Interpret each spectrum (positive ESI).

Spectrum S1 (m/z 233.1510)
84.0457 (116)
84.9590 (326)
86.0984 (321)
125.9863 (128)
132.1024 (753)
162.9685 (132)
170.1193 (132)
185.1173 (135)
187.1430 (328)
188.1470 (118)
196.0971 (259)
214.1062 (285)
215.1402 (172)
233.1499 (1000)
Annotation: Best ion formula, uncertain: C10H21N2O4+. Observed at 1.3 min.

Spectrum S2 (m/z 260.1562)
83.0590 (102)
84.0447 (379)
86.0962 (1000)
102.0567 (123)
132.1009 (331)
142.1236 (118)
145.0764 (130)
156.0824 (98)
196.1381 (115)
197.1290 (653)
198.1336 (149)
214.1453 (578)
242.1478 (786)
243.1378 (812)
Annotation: By mass alone: 86.0962 C5H12N+. No confident formula. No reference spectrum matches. Observed at 1.3 min.

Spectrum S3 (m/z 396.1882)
86.0964 (78) "C5H12N+"
87.0326 (48)
151.0374 (48)
179.0362 (52)
182.1188 (75) "C10H16NO2+"
197.0480 (45)
200.1286 (269) "C10H18NO3+"
218.1446 (69)
228.1233 (97) "C11H18NO4+"
246.1349 (1000) "C11H20NO5+"
247.1388 (119)
264.1468 (153)
378.1777 (408) "C16H28NO9+ (loss of H2O)"
379.1783 (90)
Annotation: Ion C16H30NO10+, likely [M+H]+ of C16H29NO10; structure open. A better scan would help confirm this. Observed at 1.3 min.

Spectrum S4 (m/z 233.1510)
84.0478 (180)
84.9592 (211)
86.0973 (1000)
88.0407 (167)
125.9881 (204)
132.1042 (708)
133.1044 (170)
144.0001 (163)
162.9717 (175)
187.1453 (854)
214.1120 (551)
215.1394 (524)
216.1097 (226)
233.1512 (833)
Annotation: Composition C10H21N2O4+; not identified further. Observed at 1.3 min.

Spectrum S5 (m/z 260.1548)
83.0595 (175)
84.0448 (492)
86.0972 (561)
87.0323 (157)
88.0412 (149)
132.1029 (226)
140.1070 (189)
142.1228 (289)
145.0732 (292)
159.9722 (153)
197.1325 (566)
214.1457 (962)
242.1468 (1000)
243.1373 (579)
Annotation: By mass alone: 86.0972 C5H12N+, 84.0448 C4H6NO+. No confident formula. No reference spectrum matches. Observed at 1.3 min.

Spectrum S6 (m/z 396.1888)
86.0956 (43)
131.0557 (56)
150.0561 (47) "C8H8NO2+"
179.0341 (68) "C9H7O4+"
200.1281 (360) "C10H18NO3+"
218.1374 (102)
228.1246 (69) "C11H18NO4+"
229.1295 (56)
246.1350 (1000) "C11H20NO5+"
247.1398 (79)
264.1456 (69) "C11H22NO6+"
311.1657 (44)
378.1778 (293) "C16H28NO9+ (loss of H2O)"
379.1812 (59)
Annotation: Ion C16H30NO10+, likely [M+H]+ of C16H29NO10; structure open. Observed at 1.3 min.

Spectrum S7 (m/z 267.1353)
84.9588 (58)
102.0568 (44)
112.0871 (52)
113.0861 (44)
118.9431 (44)
120.0809 (1000) "C8H10N+"
121.0791 (69)
123.0798 (74) "C8H11O+"
135.0307 (53)
152.0586 (205) "C7H8N2O2+•"
161.0704 (52) "C9H9N2O+"
186.1036 (56)
249.1305 (77)
267.1339 (121) "precursor"
Annotation: Ion C13H19N2O4+, likely [M+H]+ of C13H18N2O4; structure open. A better scan would help confirm this. Observed at 1.3 min.

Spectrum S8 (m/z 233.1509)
75.0626 (121)
84.9583 (225)
86.0957 (436) "C5H12N+"
101.0723 (113)
132.1032 (913) "C6H14NO2+"
133.1046 (146)
187.1454 (773) "C9H19N2O2+ (loss of CH2O2)"
188.1513 (154)
196.0985 (301)
214.1089 (316)
214.1450 (191)
215.1160 (173)
215.1412 (396)
233.1505 (1000) "precursor"
Annotation: Best ion formula, uncertain: C10H21N2O4+. Class: Carboxylic acids and derivatives. Observed at 1.3 min.
Chance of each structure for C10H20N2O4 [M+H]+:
- Threonylleucine, CC(C)CC(NC(=O)C(N)C(C)O)C(=O)O: 0.07
- 2-[(3-amino-2-hydroxybutanoyl)amino]-4-methylpentanoic acid, CC(C)CC(NC(=O)C(O)C(C)N)C(=O)O: 0.06
- something else: 0.87

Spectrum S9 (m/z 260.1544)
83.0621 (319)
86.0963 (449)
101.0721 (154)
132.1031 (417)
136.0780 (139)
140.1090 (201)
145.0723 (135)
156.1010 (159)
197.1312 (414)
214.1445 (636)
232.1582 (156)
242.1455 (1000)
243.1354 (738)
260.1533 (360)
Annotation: Losses from the precursor: CO to 232.1582. No confident formula. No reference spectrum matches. Observed at 1.3 min.

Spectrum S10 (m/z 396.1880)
85.0276 (71)
86.0966 (66) "C5H12N+"
98.0937 (45)
200.1295 (222) "C10H18NO3+"
228.1191 (49)
246.1348 (1000) "C11H20NO5+"
247.1419 (127)
312.1654 (49) "C12H26NO8+ (loss of C4H4O2)"
332.1694 (47)
359.1827 (59)
378.1352 (44)
378.1755 (136) "C16H28NO9+ (loss of H2O)"
379.1840 (51)
394.1745 (52)
Annotation: Ion C16H30NO10+, likely [M+H]+ of C16H29NO10; structure open. Observed at 1.3 min.

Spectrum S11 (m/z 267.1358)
86.0968 (173) "C5H12N+"
90.0552 (97) "C3H8NO2+"
96.0438 (110) "C5H6NO+"
101.0722 (97)
120.0813 (1000) "C8H10N+"
121.0631 (94)
125.0635 (101)
148.9881 (115)
152.0560 (422)
166.0841 (106)
179.0241 (92)
182.1272 (119)
214.0569 (85)
250.1274 (94)
Annotation: Best ion formula, uncertain: C13H19N2O4+. A better scan would help confirm this. Observed at 1.3 min.

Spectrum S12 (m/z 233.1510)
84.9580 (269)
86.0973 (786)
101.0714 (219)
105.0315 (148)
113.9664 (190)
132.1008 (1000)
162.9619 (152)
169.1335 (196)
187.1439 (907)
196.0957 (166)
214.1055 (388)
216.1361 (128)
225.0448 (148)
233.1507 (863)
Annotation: Ion C10H21N2O4+, likely [M+H]+ of C10H20N2O4; structure open. Observed at 1.3 min.

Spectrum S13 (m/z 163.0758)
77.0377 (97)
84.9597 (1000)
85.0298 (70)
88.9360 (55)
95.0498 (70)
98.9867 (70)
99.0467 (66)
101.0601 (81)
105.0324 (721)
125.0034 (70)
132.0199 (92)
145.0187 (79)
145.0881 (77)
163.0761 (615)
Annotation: Composition C10H11O2+; not identified further. May be an in-source fragment. Observed at 1.3 min.

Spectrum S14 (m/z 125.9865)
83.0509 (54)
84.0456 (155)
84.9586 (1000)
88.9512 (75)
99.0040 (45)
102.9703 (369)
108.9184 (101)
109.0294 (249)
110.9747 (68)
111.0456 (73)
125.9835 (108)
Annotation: Reads as inorganic or metal-containing ion. Observed at 1.4 min.

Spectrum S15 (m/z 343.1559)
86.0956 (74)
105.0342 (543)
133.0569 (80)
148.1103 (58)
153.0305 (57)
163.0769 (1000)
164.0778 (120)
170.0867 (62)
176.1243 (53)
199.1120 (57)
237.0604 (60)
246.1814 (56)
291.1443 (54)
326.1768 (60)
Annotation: Composition C20H23O5+; not identified further. Observed at 1.4 min.

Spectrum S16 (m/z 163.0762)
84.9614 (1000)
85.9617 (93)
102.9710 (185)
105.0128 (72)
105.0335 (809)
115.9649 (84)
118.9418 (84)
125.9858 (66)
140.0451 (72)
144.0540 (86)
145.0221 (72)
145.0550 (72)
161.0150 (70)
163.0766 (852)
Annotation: Composition C10H11O2+; not identified further. May be an in-source fragment. Observed at 1.4 min.

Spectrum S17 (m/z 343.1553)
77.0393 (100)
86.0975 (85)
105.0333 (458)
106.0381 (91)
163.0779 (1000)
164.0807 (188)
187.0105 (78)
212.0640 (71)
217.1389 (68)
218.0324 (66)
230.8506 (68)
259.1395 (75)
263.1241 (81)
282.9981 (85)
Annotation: Composition C20H23O5+; not identified further. Some main peaks are unassigned, so the spectrum may be mixed. Observed at 1.4 min.

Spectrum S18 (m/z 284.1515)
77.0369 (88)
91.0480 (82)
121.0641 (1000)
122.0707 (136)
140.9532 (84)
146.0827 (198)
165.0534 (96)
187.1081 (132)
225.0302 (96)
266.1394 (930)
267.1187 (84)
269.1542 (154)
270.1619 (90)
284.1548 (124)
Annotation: Best ion formula, uncertain: C14H22NO5+. A better scan would help confirm this. Observed at 1.4 min.

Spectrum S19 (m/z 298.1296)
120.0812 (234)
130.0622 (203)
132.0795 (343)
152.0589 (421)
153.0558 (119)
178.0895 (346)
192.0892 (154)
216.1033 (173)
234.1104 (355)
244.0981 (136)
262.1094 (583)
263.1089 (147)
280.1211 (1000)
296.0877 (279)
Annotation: Composition C14H20NO6+; not identified further. A better scan would help confirm this. Observed at 1.4 min.

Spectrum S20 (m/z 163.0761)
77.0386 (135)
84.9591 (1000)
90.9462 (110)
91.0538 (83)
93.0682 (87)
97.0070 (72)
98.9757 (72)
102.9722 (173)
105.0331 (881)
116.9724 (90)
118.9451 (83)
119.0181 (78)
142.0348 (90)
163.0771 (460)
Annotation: Composition C10H11O2+; not identified further. Observed at 1.4 min.

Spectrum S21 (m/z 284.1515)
84.0415 (71)
95.0508 (74)
121.0653 (761) "C8H9O+"
122.0643 (154)
146.0871 (130)
147.0588 (74)
148.0939 (74)
161.0938 (71)
253.1244 (76)
265.1270 (99)
266.1397 (1000) "C14H20NO4+ (loss of H2O)"
267.1383 (160)
268.1412 (80)
284.1490 (231) "precursor"
Annotation: [M+H]+ of C14H21NO5; a weak lead is 3,4,5,6-tetrahydroxy-2-(2-phenylethylamino)hexanal, O=CC(NCCc1ccccc1)C(O)C(O)C(O)CO or something close to it. A better scan would help confirm this. Observed at 1.4 min.
Chance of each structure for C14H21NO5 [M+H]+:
- 3,4,5,6-tetrahydroxy-2-(2-phenylethylamino)hexanal, O=CC(NCCc1ccccc1)C(O)C(O)C(O)CO: 0.36
- something else: 0.64

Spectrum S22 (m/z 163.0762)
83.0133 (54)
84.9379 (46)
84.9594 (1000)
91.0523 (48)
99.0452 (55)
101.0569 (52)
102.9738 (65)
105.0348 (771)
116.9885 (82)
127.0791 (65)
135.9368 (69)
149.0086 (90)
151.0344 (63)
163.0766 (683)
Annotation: Composition C10H11O2+; not identified further. A better scan would help confirm this. Observed at 1.4 min.

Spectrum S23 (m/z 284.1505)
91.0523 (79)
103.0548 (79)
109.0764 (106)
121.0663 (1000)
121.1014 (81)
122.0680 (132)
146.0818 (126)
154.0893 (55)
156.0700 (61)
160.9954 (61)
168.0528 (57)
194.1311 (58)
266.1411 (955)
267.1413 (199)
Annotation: Composition C14H22NO5+; not identified further. A better scan would help confirm this. Observed at 1.4 min.

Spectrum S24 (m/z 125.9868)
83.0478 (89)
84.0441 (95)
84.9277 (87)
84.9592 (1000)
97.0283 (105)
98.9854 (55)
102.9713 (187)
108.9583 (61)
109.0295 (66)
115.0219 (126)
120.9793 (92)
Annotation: Probably not a sample metabolite as such: calcium adduct ion, CaC3H4NO2+. Observed at 1.4 min.

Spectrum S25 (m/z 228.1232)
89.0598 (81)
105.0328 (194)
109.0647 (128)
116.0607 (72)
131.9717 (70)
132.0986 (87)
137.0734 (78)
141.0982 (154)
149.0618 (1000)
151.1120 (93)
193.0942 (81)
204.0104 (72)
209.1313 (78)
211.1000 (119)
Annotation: Composition C11H18NO4+; not identified further. A better scan would help confirm this. Some main peaks are unassigned, so the spectrum may be mixed. Observed at 1.5 min.

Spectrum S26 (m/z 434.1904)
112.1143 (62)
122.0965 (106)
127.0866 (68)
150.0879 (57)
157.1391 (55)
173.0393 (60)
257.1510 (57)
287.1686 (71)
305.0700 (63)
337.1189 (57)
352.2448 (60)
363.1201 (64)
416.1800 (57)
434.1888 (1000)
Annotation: Best ion formula, uncertain: C25H28N3O2S+. A better scan would help confirm this. Observed at 1.5 min.

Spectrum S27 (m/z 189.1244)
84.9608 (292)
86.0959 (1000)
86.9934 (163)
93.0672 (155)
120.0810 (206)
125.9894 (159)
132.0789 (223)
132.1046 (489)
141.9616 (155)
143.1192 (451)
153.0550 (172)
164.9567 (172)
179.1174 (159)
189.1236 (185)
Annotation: Ion C8H17N2O3+, likely [M+H]+ of C8H16N2O3; structure open. Some main peaks are unassigned, so the spectrum may be mixed. Observed at 1.5 min.

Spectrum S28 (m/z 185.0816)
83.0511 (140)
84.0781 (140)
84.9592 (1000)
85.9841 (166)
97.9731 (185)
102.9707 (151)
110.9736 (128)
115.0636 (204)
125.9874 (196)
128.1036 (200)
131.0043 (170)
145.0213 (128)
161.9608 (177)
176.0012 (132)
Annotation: Best ion formula, uncertain: C9H13O4+. The call may need more than this one scan. Some main peaks are unassigned, so the spectrum may be mixed. Observed at 1.5 min.

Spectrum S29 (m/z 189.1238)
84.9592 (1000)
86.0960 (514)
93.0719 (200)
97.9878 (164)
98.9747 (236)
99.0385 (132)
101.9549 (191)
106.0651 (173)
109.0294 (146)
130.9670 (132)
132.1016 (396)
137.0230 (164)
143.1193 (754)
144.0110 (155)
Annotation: By mass alone: 86.0960 C5H12N+. No confident formula. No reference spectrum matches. Observed at 1.5 min.

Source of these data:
Species: Homo sapiens
Instrument: maXis
Study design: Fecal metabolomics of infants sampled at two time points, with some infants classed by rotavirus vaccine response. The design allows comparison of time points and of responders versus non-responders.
Extract: ethanol extraction
Material: stool
Recent antibiotic use: <1 month
Dataset: CMI - UVA Fecal Metabolomics 10.11.2018
